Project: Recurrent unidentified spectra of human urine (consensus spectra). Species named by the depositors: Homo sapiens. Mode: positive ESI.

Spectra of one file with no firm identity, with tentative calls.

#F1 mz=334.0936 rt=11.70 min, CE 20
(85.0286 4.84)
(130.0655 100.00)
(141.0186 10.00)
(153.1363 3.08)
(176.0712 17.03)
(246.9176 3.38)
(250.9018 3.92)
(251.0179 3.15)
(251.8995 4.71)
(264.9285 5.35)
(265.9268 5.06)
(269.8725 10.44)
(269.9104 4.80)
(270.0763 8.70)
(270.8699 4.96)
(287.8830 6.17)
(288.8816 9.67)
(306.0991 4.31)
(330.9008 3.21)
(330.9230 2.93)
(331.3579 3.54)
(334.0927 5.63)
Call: The ion is C16H16NO7+. This scan alone may not settle the call. (p = 0.97).
Peak formulas, by exact mass: 85.0286: C4H5O2+; 130.0655: C9H8N+; 141.0186: C6H5O4+; 176.0712: C10H10NO2+; 270.0763: C15H12NO4+ loss of CH2O2 + H2O; 334.0927: C16H16NO7+ precursor

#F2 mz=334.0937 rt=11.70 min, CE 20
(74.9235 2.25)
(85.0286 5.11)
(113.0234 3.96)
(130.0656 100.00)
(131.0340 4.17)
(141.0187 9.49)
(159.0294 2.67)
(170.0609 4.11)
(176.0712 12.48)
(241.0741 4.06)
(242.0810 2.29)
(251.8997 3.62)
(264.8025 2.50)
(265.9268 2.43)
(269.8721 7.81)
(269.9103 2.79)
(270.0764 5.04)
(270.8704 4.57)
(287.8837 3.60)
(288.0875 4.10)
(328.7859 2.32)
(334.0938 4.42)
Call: The ion is C16H16NO7+. This scan alone may not settle the call. (p = 0.97).
Peak formulas, by exact mass: 85.0286: C4H5O2+; 130.0656: C9H8N+; 131.0340: C5H7O4+; 141.0187: C6H5O4+; 170.0609: C11H8NO+; 176.0712: C10H10NO2+; 270.0764: C15H12NO4+ loss of CH2O2 + H2O; 288.0875: C15H14NO5+ loss of CH2O2; 334.0938: C16H16NO7+ precursor

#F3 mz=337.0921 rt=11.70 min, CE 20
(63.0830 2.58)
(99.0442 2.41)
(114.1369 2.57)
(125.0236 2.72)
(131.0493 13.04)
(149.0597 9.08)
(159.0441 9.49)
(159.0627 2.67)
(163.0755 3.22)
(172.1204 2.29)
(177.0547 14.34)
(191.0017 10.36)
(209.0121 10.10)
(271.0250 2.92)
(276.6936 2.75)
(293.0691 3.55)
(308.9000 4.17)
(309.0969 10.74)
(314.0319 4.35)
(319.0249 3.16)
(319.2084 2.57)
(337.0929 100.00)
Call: C16H17O8+; most likely C16H16O8 as [M+H]+. No structure assigned. (p = 0.71).
Peak formulas, by exact mass: 99.0442: C5H7O2+; 125.0236: C6H5O3+; 131.0493: C9H7O+; 149.0597: C9H9O2+; 159.0441: C10H7O2+; 163.0755: C10H11O2+; 177.0547: C10H9O3+; 309.0969: C15H17O7+ loss of CO; 337.0929: C16H17O8+ precursor

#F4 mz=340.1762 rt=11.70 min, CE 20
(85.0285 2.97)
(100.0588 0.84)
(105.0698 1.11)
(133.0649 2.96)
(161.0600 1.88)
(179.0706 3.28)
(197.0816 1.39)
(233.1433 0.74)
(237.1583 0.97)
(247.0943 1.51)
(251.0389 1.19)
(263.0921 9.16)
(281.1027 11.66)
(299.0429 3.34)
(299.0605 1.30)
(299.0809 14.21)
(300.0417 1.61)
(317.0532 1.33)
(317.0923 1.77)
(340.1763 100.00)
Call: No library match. No formula scored well. Neutral losses: C3H9N to 281.1027. Fragments with one fitting formula: 105.0698 C8H9+, 85.0285 C4H5O2+.

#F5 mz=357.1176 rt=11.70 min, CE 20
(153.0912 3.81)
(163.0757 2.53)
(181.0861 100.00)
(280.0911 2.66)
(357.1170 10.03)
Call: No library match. Formula candidates: C10H22N4O8P+ 0.20; C15H18N4NaO5+ 0.08. Neutral losses: C6H8O6 to 181.0861.

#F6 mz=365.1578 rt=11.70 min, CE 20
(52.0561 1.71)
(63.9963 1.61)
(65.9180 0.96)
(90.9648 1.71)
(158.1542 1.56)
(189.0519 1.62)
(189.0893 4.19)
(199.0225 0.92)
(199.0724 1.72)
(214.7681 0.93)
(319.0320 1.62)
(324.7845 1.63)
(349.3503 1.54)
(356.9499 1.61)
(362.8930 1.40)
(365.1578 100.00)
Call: The ion is C14H30KO8+. This ion alone may not settle the call.

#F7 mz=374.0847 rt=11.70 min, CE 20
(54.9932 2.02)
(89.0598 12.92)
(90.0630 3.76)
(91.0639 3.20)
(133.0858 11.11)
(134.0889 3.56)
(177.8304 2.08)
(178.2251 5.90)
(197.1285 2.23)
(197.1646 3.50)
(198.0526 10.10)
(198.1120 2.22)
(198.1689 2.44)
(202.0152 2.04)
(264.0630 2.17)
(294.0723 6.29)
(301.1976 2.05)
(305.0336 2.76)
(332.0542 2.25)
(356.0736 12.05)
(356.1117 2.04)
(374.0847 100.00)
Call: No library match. Formula candidates: C11H21NO11P+ 0.71; C16H17NNaO8+ 0.29. The first would be C11H20NO11P as [M+H]+. Under C11H21NO11P+: fragment formulas: 356.0736 C11H19NO10P+, 264.0630 C9H15NO6P+, 198.1120 C10H16NO3+, 198.0526 C5H13NO5P+, 133.0858 C6H13O3+, 89.0598 C4H9O2+. Neutral losses: H2O to 356.0736, C6H8O6 to 198.0526.

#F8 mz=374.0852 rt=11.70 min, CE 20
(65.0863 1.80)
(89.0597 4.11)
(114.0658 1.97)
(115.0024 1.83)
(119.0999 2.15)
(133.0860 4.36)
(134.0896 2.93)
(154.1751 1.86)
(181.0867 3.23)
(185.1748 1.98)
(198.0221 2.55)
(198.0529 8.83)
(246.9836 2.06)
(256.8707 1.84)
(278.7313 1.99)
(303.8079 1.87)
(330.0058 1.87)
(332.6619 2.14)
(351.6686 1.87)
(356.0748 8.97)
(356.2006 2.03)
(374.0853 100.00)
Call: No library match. Formula candidates: C16H17NNaO8+ 0.49; C11H21NO11P+ 0.49. Neutral losses: H2O to 356.0748, C6H8O6 to 198.0529. Fragments with one fitting formula: 133.0860 C6H13O3+, 115.0024 C4H3O4+, 89.0597 C4H9O2+.

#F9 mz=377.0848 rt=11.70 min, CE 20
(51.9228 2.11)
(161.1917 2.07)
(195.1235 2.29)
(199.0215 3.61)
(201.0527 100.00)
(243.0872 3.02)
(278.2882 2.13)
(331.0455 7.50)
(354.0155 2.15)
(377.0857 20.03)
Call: Tentative composition C16H18NaO9+. This ion alone may not settle the call. (p = 0.81).
Peak formulas, by exact mass: 201.0527: C10H10NaO3+; 377.0857: C16H18NaO9+ precursor

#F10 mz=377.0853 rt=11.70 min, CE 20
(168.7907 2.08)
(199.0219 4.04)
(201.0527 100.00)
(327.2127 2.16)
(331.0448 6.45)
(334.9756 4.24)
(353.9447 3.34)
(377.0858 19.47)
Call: Tentative composition C16H18NaO9+. This ion alone may not settle the call. (p = 0.81).
Peak formulas, by exact mass: 199.0219: C6H8NaO6+; 201.0527: C10H10NaO3+; 377.0858: C16H18NaO9+ precursor

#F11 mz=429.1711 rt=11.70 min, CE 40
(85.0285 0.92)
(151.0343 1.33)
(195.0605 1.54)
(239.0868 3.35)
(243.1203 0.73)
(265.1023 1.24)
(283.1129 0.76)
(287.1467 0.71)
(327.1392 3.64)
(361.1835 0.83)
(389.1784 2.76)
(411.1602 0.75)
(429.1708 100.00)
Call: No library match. No formula scored well. Neutral losses: H2O to 411.1602, C6H10O4 to 283.1129. Fragments with one fitting formula: 85.0285 C4H5O2+.

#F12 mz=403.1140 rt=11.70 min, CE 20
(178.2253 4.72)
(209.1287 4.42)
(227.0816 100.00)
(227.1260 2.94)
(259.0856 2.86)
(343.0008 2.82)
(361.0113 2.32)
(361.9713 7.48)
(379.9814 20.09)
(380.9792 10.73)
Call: C19H19N2O8+; most likely C19H18N2O8 as [M+H]+. No structure assigned. This scan alone may not settle the call. (p = 0.79).
Candidates for C19H18N2O8 [M+H]+, with the chance of each: Cc1nc(C(=O)OC2OC(C(=O)O)C(O)C(O)C2O)cc2c1[nH]c1ccccc12 (in silico): 12%; not listed: 88%
Peak formulas, by exact mass: 227.0816: C13H11N2O2+

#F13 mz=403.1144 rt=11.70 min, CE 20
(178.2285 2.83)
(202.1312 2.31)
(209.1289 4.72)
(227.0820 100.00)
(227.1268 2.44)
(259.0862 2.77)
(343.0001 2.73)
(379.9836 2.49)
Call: C19H19N2O8+; most likely C19H18N2O8 as [M+H]+. No structure assigned. This scan alone may not settle the call. (p = 0.79).
Candidates for C19H18N2O8 [M+H]+, with the chance of each: Cc1nc(C(=O)OC2OC(C(=O)O)C(O)C(O)C2O)cc2c1[nH]c1ccccc12 (in silico): 12%; not listed: 88%
Peak formulas, by exact mass: 227.0820: C13H11N2O2+

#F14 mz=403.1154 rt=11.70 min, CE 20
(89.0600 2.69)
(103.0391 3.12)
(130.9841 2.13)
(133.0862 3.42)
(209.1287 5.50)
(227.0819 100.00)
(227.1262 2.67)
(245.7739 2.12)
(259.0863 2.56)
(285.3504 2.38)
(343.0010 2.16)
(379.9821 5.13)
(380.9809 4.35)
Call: Tentative composition C19H19N2O8+. This scan alone may not settle the call. (p = 0.73).
Candidates for C19H18N2O8 [M+H]+, with the chance of each: Cc1nc(C(=O)OC2OC(C(=O)O)C(O)C(O)C2O)cc2c1[nH]c1ccccc12 (in silico): 10%; not listed: 90%
Peak formulas, by exact mass: 227.0819: C13H11N2O2+

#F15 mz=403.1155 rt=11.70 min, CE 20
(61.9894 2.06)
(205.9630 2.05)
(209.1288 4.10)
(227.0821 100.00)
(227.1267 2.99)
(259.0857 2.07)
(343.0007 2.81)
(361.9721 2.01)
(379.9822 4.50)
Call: Tentative composition C19H19N2O8+. This scan alone may not settle the call. (p = 0.63).
Peak formulas, by exact mass: 227.0821: C13H11N2O2+

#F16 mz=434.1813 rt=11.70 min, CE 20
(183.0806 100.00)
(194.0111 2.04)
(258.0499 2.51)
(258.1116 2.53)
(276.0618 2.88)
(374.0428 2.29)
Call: Tentative composition C22H28NO8+. This scan alone may not settle the call. (p = 0.84).
Peak formulas, by exact mass: 183.0806: C13H11O+

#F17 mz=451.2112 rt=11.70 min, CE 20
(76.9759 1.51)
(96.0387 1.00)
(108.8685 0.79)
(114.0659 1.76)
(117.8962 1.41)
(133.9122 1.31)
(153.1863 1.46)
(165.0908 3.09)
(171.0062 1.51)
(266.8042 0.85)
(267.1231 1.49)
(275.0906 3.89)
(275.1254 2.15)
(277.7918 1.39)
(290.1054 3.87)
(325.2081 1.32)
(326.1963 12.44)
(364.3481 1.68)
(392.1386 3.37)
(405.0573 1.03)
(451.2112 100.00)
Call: Tentative composition C19H35N2O8S+. This scan alone may not settle the call. (p = 0.72).
Candidates for C19H34N2O8S [M+H]+, with the chance of each: C[N+](C)(C)CC(CC(=O)[O-])OC(=O)CCCCCCC=CC(=O)NCCS(=O)(=O)O (in silico): 11%; not listed: 89%
Peak formulas, by exact mass: 165.0908: C10H13O2+; 267.1231: C14H19O5+; 275.0906: C7H19N2O7S+; 290.1054: C12H20NO5S+; 325.2081: C18H31NO2S+•; 326.1963: C17H28NO5+; 392.1386: C16H26NO8S+ loss of C3H9N; 451.2112: C19H35N2O8S+ precursor

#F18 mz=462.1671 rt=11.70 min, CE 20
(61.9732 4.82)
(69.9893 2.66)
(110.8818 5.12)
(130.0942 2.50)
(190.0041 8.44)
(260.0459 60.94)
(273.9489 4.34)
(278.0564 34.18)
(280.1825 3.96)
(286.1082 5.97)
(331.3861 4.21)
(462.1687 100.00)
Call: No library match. Formula candidates: C25H24N3O6+ 0.09.

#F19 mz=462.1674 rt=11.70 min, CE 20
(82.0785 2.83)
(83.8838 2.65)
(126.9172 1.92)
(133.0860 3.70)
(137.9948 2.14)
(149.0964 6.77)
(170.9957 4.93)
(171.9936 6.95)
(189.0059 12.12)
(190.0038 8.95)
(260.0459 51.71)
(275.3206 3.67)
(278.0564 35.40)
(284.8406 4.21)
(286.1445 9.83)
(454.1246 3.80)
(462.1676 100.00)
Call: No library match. No formula scored well. Fragments with one fitting formula: 149.0964 C10H13O+, 133.0860 C6H13O3+.

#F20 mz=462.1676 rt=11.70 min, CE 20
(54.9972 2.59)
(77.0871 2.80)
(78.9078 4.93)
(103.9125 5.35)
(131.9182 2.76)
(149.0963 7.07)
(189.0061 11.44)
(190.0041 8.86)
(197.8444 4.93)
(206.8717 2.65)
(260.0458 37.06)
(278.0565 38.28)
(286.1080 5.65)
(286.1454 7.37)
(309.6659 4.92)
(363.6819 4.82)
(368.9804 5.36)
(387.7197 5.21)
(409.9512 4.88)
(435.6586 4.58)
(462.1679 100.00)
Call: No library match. Formula candidates: C20H29N3NaO6S+ 0.09. Fragments with one fitting formula: 149.0963 C10H13O+.

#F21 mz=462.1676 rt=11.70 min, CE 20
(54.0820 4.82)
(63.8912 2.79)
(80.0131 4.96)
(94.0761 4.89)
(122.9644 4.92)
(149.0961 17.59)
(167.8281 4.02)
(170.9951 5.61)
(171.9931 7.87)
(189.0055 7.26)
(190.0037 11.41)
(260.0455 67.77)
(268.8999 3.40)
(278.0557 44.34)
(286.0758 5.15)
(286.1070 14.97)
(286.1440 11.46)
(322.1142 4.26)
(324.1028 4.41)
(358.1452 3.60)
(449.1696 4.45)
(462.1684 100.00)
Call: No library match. No formula scored well. Fragments with one fitting formula: 149.0961 C10H13O+, 80.0131 C4H2NO+.

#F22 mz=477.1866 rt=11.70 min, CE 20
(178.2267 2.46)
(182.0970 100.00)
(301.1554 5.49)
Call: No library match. Formula candidates: C23H29N2O9+ 0.11.
